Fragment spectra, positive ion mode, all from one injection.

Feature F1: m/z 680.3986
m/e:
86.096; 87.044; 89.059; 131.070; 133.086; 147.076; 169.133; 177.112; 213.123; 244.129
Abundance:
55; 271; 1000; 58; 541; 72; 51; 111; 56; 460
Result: Likely formula C32H53N7O9 ([M+H]+, ion C32H54N7O9+). This scan alone may not settle the call. RT 304 s.
Peak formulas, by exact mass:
86.096: C5H12N+
87.044: C4H7O2+
131.070: C6H11O3+
147.076: C5H11N2O3+
169.133: C9H17N2O+
213.123: C10H17N2O3+
244.129: C10H18N3O4+

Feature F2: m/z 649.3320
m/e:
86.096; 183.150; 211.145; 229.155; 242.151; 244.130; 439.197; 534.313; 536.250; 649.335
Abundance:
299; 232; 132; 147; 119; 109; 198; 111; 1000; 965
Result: Tentatively Isoleucine, L-prolyl-phenylalanyl-prolylglycyl-prolyl-, CCC(C)C(NC(=O)C1CCCN1C(=O)CNC(=O)C1CCCN1C(=O)C(Cc1ccccc1)NC(=O)C1CCCN1)C(=O)O or a related isomer (C32H46N6O7, [M+Na]+). Another ion of the same compound would help confirm this. RT 303 s.
Peak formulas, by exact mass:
86.096: C5H12N+
183.150: C10H19N2O+
244.130: C10H18N3O4+
649.335: precursor

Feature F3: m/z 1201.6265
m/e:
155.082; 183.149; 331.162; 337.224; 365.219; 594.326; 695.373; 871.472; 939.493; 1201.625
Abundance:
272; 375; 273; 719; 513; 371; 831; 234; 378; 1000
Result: Tentatively CCC(C)C(NC(=O)C1CCCN1C(=O)CNC(=O)C1CCCN1C(=O)C(Cc1ccccc1)NC(=O)C1CCCN1C(=O)C(N)Cc1ccc(O)cc1)C(=O)N1CCCC1C(=O)NC(CC(N)=O)C(=O)NC(CO)C(=O)NC(CC(C)C)C(=O)O or a related isomer (C59H84N12O15, [M+H]+). RT 305 s.
Peak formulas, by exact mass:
155.082: C7H11N2O2+
183.149: C10H19N2O+
337.224: C17H29N4O3+
1201.625: precursor

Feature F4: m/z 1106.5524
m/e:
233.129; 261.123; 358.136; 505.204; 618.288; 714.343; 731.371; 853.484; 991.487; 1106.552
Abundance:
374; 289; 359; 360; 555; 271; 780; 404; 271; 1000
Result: Likely formula C53H75N11O15 ([M+H]+, ion C53H76N11O15+). RT 309 s.
Peak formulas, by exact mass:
233.129: C13H17N2O2+
261.123: C14H17N2O3+
1106.552: precursor

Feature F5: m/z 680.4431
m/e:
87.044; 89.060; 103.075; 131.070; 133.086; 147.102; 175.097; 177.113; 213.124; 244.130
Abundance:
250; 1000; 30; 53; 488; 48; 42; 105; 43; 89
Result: Tentatively OCCOCCOCCOCCOCCOCCOCCCCOCCOCCOCCOCCOCCOCCOCCO or a related isomer (C30H62O15, [M+NH4]+). RT 305 s.
Peak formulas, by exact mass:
87.044: C4H7O2+
89.060: C4H9O2+
131.070: C6H11O3+
147.102: C7H15O3+
175.097: C8H15O4+
177.113: C8H17O4+
Structure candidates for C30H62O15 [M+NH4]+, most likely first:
30% CCOCCOCCOCCOCCOCCOCCOCCOCCOCCOCCOCCOCCOCCOCCO
17% OCCOCCOCCOCCOCCOCCOCCCCOCCOCCOCCOCCOCCOCCOCCO
53% none of these

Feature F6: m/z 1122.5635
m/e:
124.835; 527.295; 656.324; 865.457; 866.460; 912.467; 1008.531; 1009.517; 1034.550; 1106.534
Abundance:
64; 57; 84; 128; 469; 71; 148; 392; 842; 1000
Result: Ion formula C55H77N11NaO13+; adduct and structure open. Another ion of the same compound would help confirm this. RT 306 s.

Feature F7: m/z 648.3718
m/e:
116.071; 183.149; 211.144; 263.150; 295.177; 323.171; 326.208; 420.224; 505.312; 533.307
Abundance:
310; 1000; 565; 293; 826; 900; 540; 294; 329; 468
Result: Likely formula C31H49N7O8 ([M+H]+, ion C31H50N7O8+). RT 305 s.
Peak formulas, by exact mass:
116.071: C5H10NO2+
183.149: C10H19N2O+
211.144: C11H19N2O2+
295.177: C14H23N4O3+
420.224: C20H30N5O5+
505.312: C25H41N6O5+
533.307: C26H41N6O6+

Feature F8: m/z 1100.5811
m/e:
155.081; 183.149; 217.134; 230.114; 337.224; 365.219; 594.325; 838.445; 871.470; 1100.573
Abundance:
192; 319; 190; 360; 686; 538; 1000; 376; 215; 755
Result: Ion formula C55H78N11O13+; adduct and structure open. Class: Carboxylic acids and derivatives. RT 306 s.
Peak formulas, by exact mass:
155.081: C7H11N2O2+
183.149: C10H19N2O+
217.134: C13H17N2O+
337.224: C17H29N4O3+
1100.573: precursor

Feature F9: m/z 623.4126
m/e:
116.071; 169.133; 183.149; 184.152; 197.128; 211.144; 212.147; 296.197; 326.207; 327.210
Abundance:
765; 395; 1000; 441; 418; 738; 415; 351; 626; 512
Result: Likely formula C31H54N6O7 ([M+H]+, ion C31H55N6O7+). This scan alone may not settle the call. RT 303 s.
Peak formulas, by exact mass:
116.071: C5H10NO2+
169.133: C9H17N2O+
183.149: C10H19N2O+
197.128: C10H17N2O2+
211.144: C11H19N2O2+
296.197: C15H26N3O3+
326.207: C16H28N3O4+
327.210: C25H27+

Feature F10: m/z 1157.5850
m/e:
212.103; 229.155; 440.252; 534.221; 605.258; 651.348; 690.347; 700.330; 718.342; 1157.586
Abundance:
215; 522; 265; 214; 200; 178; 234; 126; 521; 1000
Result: Ion formula probably C53H81N12O17+. RT 303 s.
Peak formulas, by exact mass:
212.103: C9H14N3O3+
229.155: C11H21N2O3+
1157.586: precursor

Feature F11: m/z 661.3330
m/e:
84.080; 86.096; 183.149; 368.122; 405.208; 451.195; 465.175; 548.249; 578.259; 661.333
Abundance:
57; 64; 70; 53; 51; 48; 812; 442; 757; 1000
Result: Ion formula probably C33H46N6NaO7+. RT 309 s.
Peak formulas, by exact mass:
84.080: C5H10N+
86.096: C5H12N+
183.149: C10H19N2O+
368.122: C17H19N3NaO5+
465.175: C22H26N4NaO6+
661.333: precursor

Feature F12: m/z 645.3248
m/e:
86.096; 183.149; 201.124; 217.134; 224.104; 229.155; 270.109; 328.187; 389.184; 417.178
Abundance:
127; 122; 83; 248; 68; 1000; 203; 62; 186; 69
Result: Fragments with one fitting formula: 86.096 C5H12N+. RT 305 s.

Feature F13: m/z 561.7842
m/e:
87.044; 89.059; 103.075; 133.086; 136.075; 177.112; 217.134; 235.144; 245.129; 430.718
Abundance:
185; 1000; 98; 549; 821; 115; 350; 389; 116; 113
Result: Fragments with one fitting formula: 89.059 C4H9O2+, 87.044 C4H7O2+. RT 307 s.

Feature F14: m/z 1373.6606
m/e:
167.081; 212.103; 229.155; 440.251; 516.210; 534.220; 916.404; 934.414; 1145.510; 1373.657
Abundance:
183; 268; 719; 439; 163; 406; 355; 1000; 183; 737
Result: Fragments with one fitting formula: 167.081 C8H11N2O2+. RT 307 s.

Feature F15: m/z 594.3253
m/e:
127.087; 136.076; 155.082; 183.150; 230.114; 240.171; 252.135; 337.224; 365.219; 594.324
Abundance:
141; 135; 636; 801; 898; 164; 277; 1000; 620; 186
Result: Tentatively CCC(C)C(NC(=O)C1CCCN1C(=O)CNC(=O)C1CCCN1)C(=O)N1CCCC1C(=O)NC(CC(N)=O)C(=O)O or a related isomer (C27H43N7O8, [M+H]+). RT 305 s.
Peak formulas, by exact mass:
127.087: C6H11N2O+
136.076: C8H10NO+
155.082: C7H11N2O2+
183.150: C10H19N2O+
240.171: C12H22N3O2+
252.135: C12H18N3O3+
337.224: C17H29N4O3+
594.324: precursor
Structure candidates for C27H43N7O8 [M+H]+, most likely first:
40% CCC(C)C(NC(=O)C1CCCN1C(=O)CNC(=O)C1CCCN1)C(=O)N1CCCC1C(=O)NC(CC(N)=O)C(=O)O
4% CC(C)CC(NC(=O)C1CCCN1C(=O)CNC(=O)C1CCCN1)C(=O)N1CCCC1C(=O)NC(CC(N)=O)C(=O)O (in silico)
56% none of these

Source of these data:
Sample origin: Escherichia coli
MS platform: Orbitrap ID-X
Extract: XAD resin
Method: Orbitrap ID-X LC-MS/MS
Study: Non-targeted LC-MS/MS of culture extract of heterologous lasso peptide production strains
